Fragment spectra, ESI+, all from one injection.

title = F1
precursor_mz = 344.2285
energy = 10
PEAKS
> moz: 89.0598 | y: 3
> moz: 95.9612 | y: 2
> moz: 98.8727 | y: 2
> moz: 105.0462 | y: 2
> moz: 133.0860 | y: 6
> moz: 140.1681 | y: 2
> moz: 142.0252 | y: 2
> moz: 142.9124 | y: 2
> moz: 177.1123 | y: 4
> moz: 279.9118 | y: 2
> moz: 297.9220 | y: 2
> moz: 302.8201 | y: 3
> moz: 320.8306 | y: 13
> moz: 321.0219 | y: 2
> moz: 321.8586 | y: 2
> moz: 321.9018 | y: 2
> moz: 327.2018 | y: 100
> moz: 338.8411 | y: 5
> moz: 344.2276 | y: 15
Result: [M+NH4]+ of C14H30O8, probably heptaethylene glycol, OCCOCCOCCOCCOCCOCCOCCO. Confidence 0.87.
Chance of each structure for C14H30O8 [M+NH4]+: heptaethylene glycol, OCCOCCOCCOCCOCCOCCOCCO: 0.87 | something else: 0.13
Peak formulas, by exact mass: m/z 344.2276 precursor | m/z 327.2018 C14H31O8+ (loss of NH3) | m/z 177.1123 C8H17O4+ (loss of C6H17NO4) | m/z 133.0860 C6H13O3+

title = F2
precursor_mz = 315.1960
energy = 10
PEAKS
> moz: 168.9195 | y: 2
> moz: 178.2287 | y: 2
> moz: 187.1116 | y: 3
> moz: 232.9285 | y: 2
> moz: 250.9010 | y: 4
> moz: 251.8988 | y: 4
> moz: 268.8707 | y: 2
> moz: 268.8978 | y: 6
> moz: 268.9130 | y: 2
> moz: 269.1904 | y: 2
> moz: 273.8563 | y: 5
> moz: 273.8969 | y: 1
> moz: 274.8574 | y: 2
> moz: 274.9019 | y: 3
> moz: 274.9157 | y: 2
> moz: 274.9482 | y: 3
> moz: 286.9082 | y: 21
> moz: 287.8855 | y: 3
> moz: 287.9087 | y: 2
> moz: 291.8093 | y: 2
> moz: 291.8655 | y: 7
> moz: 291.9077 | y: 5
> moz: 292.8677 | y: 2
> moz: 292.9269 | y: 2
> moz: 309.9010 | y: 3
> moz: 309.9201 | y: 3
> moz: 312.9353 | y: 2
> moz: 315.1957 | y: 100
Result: The ion is C20H27O3+. A better scan would help confirm this.

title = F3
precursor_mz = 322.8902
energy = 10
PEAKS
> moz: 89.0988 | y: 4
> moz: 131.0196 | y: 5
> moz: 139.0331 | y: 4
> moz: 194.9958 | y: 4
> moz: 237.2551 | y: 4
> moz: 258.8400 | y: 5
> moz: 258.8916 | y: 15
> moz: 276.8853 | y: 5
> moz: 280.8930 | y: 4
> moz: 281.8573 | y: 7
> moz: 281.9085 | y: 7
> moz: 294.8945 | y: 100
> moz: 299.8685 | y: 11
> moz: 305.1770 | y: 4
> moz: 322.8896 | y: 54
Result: Reads as inorganic or metal-containing ion. Confidence 0.65.

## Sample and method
Source given for the study: Homo sapiens
Study: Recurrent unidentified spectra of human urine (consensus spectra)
